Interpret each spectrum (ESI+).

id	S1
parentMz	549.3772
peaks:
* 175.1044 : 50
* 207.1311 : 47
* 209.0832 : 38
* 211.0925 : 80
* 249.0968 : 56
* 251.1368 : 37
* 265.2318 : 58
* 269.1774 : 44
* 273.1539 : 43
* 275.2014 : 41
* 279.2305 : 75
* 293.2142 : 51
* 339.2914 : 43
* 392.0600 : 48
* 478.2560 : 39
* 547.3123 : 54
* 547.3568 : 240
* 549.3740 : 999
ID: The ion is C30H54NaO7+. Another ion of the same compound would help confirm this. Eluted at 470 s.

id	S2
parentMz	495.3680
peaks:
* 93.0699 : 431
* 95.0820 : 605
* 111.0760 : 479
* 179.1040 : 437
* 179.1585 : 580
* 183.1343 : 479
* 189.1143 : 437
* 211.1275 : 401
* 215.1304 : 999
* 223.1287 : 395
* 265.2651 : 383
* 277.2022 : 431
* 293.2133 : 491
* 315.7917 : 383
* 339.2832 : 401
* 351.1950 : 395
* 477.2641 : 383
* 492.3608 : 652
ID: Best ion formula, uncertain: C27H52NaO6+. Another ion of the same compound would help confirm this. Eluted at 472 s.

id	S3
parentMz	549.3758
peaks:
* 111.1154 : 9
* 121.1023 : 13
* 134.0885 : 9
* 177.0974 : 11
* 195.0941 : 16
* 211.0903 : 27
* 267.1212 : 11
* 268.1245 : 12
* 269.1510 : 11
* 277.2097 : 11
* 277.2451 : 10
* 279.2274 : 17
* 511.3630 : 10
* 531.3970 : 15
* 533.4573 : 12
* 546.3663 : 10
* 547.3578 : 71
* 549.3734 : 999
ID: The ion is C30H54NaO7+. Another ion of the same compound would help confirm this. Eluted at 473 s.

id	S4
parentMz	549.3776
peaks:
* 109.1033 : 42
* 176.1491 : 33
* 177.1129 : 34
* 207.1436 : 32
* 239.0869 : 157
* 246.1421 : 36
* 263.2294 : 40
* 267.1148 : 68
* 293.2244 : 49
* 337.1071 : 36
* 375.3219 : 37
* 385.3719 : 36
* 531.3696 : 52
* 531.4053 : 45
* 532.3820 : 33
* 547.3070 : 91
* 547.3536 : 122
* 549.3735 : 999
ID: The ion is C30H54NaO7+. Another ion of the same compound would help confirm this. Eluted at 474 s.

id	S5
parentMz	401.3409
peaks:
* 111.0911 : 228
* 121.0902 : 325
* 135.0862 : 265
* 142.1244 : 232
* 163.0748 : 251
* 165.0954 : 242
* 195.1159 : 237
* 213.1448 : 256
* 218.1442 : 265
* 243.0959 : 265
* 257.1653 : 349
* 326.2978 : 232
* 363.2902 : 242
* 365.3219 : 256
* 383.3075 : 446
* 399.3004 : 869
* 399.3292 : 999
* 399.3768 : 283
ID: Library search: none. No formula scored well. Precursor loses 2 H2O to 365.3219. Small ions: 142.1244 C8H16NO+. Eluted at 480 s.

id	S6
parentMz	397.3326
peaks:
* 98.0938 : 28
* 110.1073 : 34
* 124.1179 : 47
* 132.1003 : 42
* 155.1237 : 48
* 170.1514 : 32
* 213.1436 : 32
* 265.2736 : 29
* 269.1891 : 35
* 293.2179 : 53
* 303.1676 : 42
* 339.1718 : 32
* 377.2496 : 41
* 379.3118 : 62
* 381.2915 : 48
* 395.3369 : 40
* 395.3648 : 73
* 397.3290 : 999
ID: Best ion formula, uncertain: C24H45O4+. A better scan would help confirm this. Eluted at 482 s.

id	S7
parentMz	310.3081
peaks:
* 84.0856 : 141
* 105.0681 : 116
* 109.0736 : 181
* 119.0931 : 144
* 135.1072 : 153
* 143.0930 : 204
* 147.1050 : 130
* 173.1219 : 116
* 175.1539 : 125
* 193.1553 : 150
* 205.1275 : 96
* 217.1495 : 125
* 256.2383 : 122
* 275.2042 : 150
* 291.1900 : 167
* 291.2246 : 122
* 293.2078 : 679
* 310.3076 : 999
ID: Best ion formula, uncertain: C20H40NO+. A better scan would help confirm this. Some main peaks are unassigned, so the spectrum may be mixed. Eluted at 486 s.

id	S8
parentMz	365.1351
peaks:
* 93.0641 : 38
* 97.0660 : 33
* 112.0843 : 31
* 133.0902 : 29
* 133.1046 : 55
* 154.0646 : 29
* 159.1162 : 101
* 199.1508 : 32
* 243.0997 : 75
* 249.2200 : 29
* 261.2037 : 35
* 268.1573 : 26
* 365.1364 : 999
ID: Best ion formula, uncertain: C20H22NaO5+. Another ion of the same compound would help confirm this. Eluted at 487 s.

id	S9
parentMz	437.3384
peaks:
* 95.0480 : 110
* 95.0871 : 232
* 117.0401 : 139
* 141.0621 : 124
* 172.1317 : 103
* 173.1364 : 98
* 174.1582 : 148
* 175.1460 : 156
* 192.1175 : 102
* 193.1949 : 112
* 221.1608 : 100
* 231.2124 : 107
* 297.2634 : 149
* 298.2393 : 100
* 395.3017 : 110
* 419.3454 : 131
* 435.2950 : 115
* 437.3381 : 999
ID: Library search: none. No formula scored well. Small ions: 174.1582 C8H20N3O+, 95.0871 C7H11+. Eluted at 487 s.

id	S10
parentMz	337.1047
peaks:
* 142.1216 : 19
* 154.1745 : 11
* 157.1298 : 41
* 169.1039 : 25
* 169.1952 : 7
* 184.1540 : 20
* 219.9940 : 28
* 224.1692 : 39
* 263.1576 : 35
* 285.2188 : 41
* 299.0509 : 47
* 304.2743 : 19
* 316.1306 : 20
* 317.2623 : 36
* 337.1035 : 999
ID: The ion is C18H18NaO5+. Another ion of the same compound would help confirm this. Eluted at 488 s.

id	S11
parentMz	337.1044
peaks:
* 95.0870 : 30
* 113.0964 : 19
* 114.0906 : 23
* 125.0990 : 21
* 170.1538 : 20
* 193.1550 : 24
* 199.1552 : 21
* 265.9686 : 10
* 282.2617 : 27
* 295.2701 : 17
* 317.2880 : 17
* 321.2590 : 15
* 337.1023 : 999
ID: Best ion formula, uncertain: C18H18NaO5+. Another ion of the same compound would help confirm this. Eluted at 490 s.

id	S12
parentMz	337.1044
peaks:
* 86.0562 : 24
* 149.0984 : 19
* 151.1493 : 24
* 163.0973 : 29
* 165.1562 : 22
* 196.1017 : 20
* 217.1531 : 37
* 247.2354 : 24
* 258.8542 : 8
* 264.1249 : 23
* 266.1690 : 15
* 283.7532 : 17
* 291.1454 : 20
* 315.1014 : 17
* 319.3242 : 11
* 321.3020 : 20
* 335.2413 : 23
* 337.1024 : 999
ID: The ion is C18H18NaO5+. Another ion of the same compound would help confirm this. Eluted at 491 s.

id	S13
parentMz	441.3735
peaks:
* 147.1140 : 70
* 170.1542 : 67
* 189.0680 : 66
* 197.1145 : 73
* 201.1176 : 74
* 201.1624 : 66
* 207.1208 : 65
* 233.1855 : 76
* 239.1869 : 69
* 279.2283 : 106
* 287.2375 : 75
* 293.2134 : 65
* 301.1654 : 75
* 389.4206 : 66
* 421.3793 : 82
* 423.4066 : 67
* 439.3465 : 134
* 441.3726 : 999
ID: Best ion formula, uncertain: C30H49O2+. A better scan would help confirm this. Eluted at 492 s.

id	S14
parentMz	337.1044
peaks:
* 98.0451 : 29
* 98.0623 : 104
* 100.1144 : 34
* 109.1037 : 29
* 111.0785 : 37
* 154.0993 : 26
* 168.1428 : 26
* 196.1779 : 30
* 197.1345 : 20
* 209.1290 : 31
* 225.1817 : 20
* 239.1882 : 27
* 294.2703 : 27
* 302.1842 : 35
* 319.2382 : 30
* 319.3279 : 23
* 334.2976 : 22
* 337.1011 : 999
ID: The ion is C18H18NaO5+. Another ion of the same compound would help confirm this. Eluted at 494 s.

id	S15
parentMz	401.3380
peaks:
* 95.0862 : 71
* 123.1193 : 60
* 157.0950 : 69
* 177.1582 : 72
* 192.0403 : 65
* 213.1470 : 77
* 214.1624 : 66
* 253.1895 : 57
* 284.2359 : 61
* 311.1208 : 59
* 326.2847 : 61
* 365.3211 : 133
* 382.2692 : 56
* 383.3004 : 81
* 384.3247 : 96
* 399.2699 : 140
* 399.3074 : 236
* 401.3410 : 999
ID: Best ion formula, uncertain: C27H45O2+. A better scan would help confirm this. Eluted at 494 s.

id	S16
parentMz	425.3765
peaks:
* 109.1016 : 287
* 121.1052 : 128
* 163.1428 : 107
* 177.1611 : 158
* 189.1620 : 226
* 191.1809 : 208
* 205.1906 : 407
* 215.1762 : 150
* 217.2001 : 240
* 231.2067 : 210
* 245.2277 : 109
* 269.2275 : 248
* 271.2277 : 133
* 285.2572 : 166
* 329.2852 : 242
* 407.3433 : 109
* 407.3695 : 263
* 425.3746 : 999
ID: The ion is C30H49O+. Eluted at 495 s.

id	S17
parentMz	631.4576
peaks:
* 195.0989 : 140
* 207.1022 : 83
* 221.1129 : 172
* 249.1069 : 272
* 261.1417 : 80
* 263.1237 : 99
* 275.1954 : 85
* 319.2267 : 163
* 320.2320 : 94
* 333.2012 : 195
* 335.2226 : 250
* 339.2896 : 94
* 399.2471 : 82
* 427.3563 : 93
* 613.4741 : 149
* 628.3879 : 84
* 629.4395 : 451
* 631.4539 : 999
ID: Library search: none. No formula scored well. Eluted at 496 s.

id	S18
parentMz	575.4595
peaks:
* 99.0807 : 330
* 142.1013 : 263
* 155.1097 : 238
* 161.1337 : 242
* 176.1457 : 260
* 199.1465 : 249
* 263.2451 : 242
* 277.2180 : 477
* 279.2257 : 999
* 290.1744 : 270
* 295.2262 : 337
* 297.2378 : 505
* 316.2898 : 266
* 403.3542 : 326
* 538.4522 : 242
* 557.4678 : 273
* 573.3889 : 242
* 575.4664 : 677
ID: Best ion formula, uncertain: C36H63O5+. A better scan would help confirm this. Some main peaks are unassigned, so the spectrum may be mixed. Eluted at 496 s.

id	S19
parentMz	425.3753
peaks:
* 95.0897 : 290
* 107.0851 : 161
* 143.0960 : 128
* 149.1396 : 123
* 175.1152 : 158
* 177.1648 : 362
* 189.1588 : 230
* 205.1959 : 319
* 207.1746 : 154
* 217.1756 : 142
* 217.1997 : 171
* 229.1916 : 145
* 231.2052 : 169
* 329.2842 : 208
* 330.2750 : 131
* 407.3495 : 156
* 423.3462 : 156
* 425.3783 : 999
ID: Best ion formula, uncertain: C30H49O+. Some main peaks are unassigned, so the spectrum may be mixed. Eluted at 498 s.

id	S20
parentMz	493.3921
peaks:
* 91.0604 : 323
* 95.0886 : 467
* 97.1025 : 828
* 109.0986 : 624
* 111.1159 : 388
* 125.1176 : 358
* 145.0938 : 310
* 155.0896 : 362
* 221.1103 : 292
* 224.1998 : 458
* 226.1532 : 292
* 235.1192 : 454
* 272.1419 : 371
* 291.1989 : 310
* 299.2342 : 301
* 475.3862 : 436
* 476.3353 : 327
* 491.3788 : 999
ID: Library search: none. No formula scored well. Precursor loses H2O to 475.3862. Small ions: 111.1159 C8H15+, 97.1025 C7H13+. Eluted at 498 s.

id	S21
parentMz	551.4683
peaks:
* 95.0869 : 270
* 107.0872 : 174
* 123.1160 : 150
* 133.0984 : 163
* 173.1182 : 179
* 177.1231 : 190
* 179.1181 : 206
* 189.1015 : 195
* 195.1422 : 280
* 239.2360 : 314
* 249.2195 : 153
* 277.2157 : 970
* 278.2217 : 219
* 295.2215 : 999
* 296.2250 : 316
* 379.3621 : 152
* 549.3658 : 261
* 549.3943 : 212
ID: The ion is C34H63O5+. A better scan would help confirm this. Eluted at 500 s.

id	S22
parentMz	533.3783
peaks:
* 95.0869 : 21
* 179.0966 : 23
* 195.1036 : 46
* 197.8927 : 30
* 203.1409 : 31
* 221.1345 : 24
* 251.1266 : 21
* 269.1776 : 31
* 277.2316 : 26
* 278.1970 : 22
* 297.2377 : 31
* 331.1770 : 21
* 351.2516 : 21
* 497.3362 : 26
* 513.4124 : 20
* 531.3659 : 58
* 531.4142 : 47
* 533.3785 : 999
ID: Best ion formula, uncertain: C30H54NaO6+. Another ion of the same compound would help confirm this. Eluted at 501 s.

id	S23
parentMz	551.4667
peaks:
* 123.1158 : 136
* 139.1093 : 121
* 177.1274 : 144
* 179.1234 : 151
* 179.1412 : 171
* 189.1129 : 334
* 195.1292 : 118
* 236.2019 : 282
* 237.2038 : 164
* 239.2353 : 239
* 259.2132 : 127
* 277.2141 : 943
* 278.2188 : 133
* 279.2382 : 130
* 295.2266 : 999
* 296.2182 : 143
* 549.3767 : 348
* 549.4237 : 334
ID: Best ion formula, uncertain: C34H63O5+. Eluted at 501 s.
Peak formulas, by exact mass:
123.1158 = C9H15+
177.1274 = C12H17O+
179.1412 = C12H19O+
189.1129 = C9H17O4+
239.2353 = C16H31O+
277.2141 = C18H29O2+
295.2266 = C18H31O3+

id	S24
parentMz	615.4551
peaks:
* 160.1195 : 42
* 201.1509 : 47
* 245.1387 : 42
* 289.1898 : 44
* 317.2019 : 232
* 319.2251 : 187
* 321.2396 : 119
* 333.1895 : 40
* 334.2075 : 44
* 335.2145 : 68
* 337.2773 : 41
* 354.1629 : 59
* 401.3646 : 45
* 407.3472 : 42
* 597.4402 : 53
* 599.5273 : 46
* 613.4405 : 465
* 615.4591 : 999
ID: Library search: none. Formula candidates: C33H63N2O8+ (83% of fragment height). Eluted at 501 s.

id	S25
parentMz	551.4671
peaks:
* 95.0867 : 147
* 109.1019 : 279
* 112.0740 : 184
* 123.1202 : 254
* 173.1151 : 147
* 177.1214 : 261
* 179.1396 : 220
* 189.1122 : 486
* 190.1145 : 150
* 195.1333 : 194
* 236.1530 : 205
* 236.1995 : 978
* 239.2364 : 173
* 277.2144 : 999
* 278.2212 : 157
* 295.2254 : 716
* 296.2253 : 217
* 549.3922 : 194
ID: Best ion formula, uncertain: C34H63O5+. Eluted at 502 s.

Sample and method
Species: Homo sapiens
MS platform: maXis
Preparation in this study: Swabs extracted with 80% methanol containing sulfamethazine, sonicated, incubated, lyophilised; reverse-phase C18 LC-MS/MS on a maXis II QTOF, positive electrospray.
Run details: clinical group: deceased; method: reverse phase C18, positive ESI, maXis II; material: skin swab; extract: 80% methanol; treatment: decomposition of donor body outdoors
Project: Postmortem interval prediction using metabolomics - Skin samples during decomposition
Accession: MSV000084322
